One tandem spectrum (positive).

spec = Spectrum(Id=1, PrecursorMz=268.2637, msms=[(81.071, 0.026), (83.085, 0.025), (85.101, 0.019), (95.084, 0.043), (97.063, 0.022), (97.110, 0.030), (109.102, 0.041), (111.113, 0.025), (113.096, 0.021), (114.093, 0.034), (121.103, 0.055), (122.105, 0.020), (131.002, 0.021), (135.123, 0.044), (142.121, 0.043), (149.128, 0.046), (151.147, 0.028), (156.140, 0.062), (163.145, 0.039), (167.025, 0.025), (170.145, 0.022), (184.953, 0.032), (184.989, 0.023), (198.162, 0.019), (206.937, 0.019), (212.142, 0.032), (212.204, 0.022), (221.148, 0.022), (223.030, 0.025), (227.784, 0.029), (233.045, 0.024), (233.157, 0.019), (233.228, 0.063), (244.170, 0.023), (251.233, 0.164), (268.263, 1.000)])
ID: Tentative composition C17H34NO+. Elutes at 371 s.

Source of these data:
Organism or sample type: Mus musculus
Instrument: maXis
Study: CalTech murine model autism study
Repository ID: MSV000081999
